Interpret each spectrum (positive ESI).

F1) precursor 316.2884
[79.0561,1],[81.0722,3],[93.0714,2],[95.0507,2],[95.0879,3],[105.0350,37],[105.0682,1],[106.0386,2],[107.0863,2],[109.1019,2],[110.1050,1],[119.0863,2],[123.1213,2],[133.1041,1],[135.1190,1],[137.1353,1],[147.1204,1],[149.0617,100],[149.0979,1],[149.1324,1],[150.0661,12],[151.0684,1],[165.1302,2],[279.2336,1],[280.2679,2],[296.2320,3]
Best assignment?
Ion formula probably C18H38NO3+. Much of the strong signal is not assigned to this ion. Observed at 348 s.

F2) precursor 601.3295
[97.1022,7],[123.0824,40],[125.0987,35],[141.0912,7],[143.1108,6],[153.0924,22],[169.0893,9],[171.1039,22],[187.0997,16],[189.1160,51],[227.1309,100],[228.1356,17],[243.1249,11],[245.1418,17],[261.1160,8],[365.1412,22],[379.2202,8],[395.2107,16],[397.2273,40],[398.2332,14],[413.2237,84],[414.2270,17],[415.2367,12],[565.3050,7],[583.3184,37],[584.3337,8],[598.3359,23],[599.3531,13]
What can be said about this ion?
Ion C30H49O12+, likely [M+H]+ of C30H48O12; structure open. This scan alone may not settle the call. Observed at 341 s.
Peaks: 97.1022 C7H13+; 123.0824 C8H11O+; 141.0912 C8H13O2+; 153.0924 C9H13O2+; 171.1039 C9H15O3+; 227.1309 C12H19O4+; 243.1249 C12H19O5+; 245.1418 C12H21O5+; 261.1160 C15H17O4+; 395.2107 C21H31O7+; 397.2273 C21H33O7+; 413.2237 C21H33O8+ loss of C9H16O4; 415.2367 C21H35O8+ loss of C9H14O4; 565.3050 C30H45O10+ loss of 2 H2O; 583.3184 C30H47O11+ loss of H2O

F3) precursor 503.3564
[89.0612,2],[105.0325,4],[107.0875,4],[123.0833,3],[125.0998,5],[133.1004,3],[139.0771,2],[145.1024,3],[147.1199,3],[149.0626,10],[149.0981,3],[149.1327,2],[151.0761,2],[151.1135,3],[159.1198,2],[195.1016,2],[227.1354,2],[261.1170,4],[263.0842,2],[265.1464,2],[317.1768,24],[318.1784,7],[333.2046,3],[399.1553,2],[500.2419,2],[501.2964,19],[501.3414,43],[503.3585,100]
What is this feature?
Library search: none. No formula scored well. Small ions: 107.0875 C8H11+, 89.0612 C4H9O2+. Observed at 347 s.

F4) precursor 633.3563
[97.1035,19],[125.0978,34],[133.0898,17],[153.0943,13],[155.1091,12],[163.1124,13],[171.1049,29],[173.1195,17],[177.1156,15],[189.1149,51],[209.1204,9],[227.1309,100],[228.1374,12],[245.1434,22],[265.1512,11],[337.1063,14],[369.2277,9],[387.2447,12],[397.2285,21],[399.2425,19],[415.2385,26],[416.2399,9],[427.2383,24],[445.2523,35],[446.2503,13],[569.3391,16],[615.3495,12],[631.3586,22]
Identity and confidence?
Ion formula probably C31H53O13+. This scan alone may not settle the call. Observed at 335 s.
Peaks: 97.1035 C7H13+; 125.0978 C8H13O+; 155.1091 C9H15O2+; 163.1124 C11H15O+; 173.1195 C9H17O3+; 189.1149 C9H17O4+; 209.1204 C12H17O3+; 227.1309 C12H19O4+; 369.2277 C20H33O6+; 397.2285 C21H33O7+; 399.2425 C21H35O7+; 415.2385 C21H35O8+; 427.2383 C22H35O8+; 569.3391 C30H49O10+ loss of CH2O2 + H2O

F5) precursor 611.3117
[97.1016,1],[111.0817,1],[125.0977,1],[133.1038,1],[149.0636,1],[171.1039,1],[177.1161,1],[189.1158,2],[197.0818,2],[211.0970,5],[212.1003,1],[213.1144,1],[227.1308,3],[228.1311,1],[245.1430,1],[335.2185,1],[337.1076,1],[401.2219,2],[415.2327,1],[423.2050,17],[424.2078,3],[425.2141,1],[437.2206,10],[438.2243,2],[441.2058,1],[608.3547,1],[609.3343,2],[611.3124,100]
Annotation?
Ion formula probably C29H48NaO12+. Observed at 338 s.
Peaks: 125.0977 C8H13O+; 197.0818 C10H13O4+; 213.1144 C11H17O4+; 227.1308 C12H19O4+; 401.2219 C20H33O8+; 611.3124 C29H48NaO12+ (precursor)

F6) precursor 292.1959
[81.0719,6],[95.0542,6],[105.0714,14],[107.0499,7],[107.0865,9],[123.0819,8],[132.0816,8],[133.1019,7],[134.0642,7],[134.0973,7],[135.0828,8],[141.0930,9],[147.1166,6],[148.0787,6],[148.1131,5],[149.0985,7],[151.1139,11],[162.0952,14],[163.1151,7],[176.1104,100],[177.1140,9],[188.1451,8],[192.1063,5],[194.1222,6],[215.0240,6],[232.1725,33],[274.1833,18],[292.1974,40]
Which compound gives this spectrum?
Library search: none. Formula candidates: C14H30NO3S+ 0.41. Small ions: 81.0719 C6H9+. Observed at 345 s.

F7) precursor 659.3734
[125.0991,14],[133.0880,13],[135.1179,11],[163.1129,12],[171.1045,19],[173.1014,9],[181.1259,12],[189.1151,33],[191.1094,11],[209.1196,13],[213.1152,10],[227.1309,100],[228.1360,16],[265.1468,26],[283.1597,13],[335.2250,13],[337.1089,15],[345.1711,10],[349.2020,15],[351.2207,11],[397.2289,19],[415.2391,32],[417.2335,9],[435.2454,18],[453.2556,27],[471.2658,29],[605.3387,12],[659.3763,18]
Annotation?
Ion formula probably C33H55O13+. Observed at 342 s.
Peaks: 133.0880 C6H13O3+; 135.1179 C10H15+; 163.1129 C11H15O+; 189.1151 C9H17O4+; 191.1094 C12H15O2+; 209.1196 C12H17O3+; 213.1152 C11H17O4+; 227.1309 C12H19O4+; 265.1468 C15H21O4+; 335.2250 C20H31O4+; 337.1089 C20H17O5+; 345.1711 C20H25O5+; 349.2020 C20H29O5+; 351.2207 C20H31O5+; 415.2391 C21H35O8+; 417.2335 C17H37O11+; 453.2556 C24H37O8+; 471.2658 C24H39O9+ loss of C9H16O4; 605.3387 C33H49O10+ loss of 3 H2O

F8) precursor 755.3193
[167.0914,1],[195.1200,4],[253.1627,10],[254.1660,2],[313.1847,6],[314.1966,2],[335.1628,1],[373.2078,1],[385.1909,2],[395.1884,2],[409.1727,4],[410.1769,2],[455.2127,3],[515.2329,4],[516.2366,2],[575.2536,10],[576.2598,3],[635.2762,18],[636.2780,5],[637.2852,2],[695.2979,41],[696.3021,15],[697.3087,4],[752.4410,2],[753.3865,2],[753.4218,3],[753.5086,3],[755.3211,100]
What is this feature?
Ion formula probably C34H52NaO17+. Observed at 332 s.

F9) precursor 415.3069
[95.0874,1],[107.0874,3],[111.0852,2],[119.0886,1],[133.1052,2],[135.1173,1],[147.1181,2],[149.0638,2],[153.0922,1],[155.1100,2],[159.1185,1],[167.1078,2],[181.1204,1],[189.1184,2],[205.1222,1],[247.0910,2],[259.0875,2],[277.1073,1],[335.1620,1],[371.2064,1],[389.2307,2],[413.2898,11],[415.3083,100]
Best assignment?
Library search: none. No formula scored well. Small ions: 107.0874 C8H11+, 95.0874 C7H11+. Observed at 335 s.

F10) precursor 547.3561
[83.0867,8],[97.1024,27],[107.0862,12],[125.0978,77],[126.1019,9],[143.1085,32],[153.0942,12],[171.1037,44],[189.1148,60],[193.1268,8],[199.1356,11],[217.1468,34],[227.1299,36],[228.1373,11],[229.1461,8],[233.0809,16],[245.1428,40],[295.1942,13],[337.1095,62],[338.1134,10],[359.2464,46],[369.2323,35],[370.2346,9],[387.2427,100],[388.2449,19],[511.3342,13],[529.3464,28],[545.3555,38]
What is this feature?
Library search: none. No formula scored well. Neutral losses: H2O to 529.3464, 2 H2O to 511.3342. Small ions: 97.1024 C7H13+, 83.0867 C6H11+. Observed at 336 s.

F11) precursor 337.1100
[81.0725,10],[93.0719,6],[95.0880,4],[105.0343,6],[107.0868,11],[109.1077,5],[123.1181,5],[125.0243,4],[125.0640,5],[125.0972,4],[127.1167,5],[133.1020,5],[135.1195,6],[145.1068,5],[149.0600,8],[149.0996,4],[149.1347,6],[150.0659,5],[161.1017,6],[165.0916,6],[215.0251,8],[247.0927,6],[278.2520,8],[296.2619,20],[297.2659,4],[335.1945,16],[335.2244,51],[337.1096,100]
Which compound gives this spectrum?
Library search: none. No formula scored well. Small ions: 149.1347 C11H17+, 123.1181 C9H15+, 107.0868 C8H11+, 93.0719 C7H9+. Observed at 331 s.

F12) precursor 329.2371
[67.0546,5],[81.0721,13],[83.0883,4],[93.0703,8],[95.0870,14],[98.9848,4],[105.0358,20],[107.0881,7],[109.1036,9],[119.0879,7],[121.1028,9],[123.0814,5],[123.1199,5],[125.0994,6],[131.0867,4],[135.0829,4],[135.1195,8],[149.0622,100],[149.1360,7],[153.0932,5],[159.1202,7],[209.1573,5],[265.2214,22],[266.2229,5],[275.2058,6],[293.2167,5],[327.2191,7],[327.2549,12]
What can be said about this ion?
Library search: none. No formula scored well. Neutral losses: CH2O2 + H2O to 265.2214. Small ions: 121.1028 C9H13+, 109.1036 C8H13+, 95.0870 C7H11+, 81.0721 C6H9+. Observed at 331 s.

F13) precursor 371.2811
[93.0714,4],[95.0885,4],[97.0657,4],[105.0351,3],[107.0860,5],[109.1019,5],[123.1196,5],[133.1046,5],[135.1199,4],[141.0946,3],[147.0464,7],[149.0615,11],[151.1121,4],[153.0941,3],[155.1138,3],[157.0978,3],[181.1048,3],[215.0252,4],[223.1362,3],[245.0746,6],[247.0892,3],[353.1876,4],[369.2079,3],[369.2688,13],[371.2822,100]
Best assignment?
Ion formula probably C21H39O5+. This scan alone may not settle the call. Observed at 334 s.

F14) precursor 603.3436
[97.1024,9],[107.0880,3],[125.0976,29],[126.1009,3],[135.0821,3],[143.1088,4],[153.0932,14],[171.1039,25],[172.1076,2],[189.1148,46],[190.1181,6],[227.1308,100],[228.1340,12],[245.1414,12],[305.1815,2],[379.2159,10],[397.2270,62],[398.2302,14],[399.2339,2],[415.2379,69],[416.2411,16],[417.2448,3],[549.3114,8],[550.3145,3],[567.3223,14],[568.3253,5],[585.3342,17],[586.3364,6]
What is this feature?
Ion formula probably C30H51O12+. Observed at 348 s.
Peaks: 97.1024 C7H13+; 125.0976 C8H13O+; 153.0932 C9H13O2+; 171.1039 C9H15O3+; 189.1148 C9H17O4+; 227.1308 C12H19O4+; 245.1414 C12H21O5+; 379.2159 C21H31O6+; 397.2270 C21H33O7+; 415.2379 C21H35O8+ loss of C9H16O4; 549.3114 C30H45O9+ loss of 3 H2O; 567.3223 C30H47O10+ loss of 2 H2O; 585.3342 C30H49O11+ loss of H2O

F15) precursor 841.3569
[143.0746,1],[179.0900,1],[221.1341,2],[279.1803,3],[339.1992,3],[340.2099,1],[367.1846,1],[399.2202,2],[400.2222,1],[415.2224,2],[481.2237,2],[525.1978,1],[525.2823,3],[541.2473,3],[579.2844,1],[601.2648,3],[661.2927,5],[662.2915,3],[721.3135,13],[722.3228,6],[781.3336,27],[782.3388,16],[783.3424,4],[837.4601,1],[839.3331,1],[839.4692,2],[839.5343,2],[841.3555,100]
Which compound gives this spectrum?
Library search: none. No formula scored well. Neutral losses: C2H4O2 to 781.3336, C6H12O6 to 661.2927. Observed at 346 s.

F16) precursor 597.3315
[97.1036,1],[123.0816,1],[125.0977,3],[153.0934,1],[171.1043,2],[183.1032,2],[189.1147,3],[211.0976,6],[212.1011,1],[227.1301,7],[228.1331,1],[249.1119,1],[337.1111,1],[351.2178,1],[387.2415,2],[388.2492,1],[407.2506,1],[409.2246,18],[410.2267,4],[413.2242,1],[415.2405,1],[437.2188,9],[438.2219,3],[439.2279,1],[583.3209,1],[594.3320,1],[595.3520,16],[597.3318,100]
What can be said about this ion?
Ion formula probably C29H50NaO11+. Observed at 343 s.
Peaks: 123.0816 C8H11O+; 125.0977 C8H13O+; 153.0934 C9H13O2+; 171.1043 C9H15O3+; 183.1032 C10H15O3+; 189.1147 C9H17O4+; 211.0976 C11H15O4+; 227.1301 C12H19O4+; 437.2188 C21H34NaO8+ loss of C8H16O3; 597.3318 C29H50NaO11+ (precursor)

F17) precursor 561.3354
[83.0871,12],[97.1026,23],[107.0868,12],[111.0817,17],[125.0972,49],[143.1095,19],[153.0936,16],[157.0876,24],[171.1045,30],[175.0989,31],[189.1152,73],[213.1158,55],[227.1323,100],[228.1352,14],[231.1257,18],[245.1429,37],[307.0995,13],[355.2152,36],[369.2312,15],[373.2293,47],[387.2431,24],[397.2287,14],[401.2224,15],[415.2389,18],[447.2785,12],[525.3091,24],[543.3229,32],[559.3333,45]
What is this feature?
Ion formula C28H49O11+; adduct and structure open. Class: Glycerolipids. Observed at 333 s.
Peaks: 83.0871 C6H11+; 97.1026 C7H13+; 107.0868 C8H11+; 111.0817 C7H11O+; 125.0972 C8H13O+; 153.0936 C9H13O2+; 157.0876 C8H13O3+; 175.0989 C8H15O4+; 189.1152 C9H17O4+; 231.1257 C11H19O5+; 307.0995 C19H15O4+; 355.2152 C19H31O6+; 369.2312 C20H33O6+ loss of C8H16O5; 387.2431 C20H35O7+ loss of C8H14O4; 401.2224 C20H33O8+ loss of C8H16O3; 415.2389 C21H35O8+ loss of C7H14O3; 447.2785 C26H39O6+ loss of C2H10O5; 525.3091 C28H45O9+ loss of 2 H2O; 543.3229 C28H47O10+ loss of H2O

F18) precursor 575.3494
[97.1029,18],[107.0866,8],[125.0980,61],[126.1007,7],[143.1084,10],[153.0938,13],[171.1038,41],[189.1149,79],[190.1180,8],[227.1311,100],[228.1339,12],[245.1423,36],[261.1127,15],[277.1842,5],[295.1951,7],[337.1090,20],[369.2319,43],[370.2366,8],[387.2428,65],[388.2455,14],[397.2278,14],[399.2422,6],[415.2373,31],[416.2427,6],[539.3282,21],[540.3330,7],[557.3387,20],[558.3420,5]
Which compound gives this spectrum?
Ion formula probably C29H51O11+. Observed at 344 s.
Peaks: 97.1029 C7H13+; 107.0866 C8H11+; 125.0980 C8H13O+; 143.1084 C8H15O2+; 171.1038 C9H15O3+; 189.1149 C9H17O4+; 227.1311 C12H19O4+; 245.1423 C12H21O5+; 261.1127 C15H17O4+; 277.1842 C17H25O3+; 295.1951 C17H27O4+; 369.2319 C20H33O6+; 387.2428 C20H35O7+ loss of C9H16O4; 397.2278 C21H33O7+ loss of C8H18O4; 399.2422 C21H35O7+ loss of C8H16O4; 415.2373 C21H35O8+ loss of C8H16O3; 539.3282 C29H47O9+ loss of 2 H2O; 557.3387 C29H49O10+ loss of H2O

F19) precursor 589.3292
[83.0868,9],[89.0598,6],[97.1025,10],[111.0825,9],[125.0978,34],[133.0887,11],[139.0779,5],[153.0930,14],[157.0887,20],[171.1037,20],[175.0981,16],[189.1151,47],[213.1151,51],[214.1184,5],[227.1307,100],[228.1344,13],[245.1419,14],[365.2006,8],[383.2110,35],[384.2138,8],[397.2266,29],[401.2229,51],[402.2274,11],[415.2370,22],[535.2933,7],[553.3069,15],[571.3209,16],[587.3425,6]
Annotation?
Ion formula probably C29H49O12+. This ion alone may not settle the call. Observed at 340 s.
Peaks: 83.0868 C6H11+; 89.0598 C4H9O2+; 97.1025 C7H13+; 111.0825 C7H11O+; 125.0978 C8H13O+; 139.0779 C8H11O2+; 153.0930 C9H13O2+; 171.1037 C9H15O3+; 175.0981 C8H15O4+; 189.1151 C9H17O4+; 213.1151 C11H17O4+; 227.1307 C12H19O4+; 245.1419 C12H21O5+; 365.2006 C20H29O6+; 383.2110 C20H31O7+; 397.2266 C21H33O7+ loss of C8H16O5; 401.2229 C20H33O8+ loss of C9H16O4; 415.2370 C21H35O8+ loss of C8H14O4; 535.2933 C29H43O9+ loss of 3 H2O; 553.3069 C29H45O10+ loss of 2 H2O

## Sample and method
Source: Homo sapiens
Mass spectrometer: maXis
Preparation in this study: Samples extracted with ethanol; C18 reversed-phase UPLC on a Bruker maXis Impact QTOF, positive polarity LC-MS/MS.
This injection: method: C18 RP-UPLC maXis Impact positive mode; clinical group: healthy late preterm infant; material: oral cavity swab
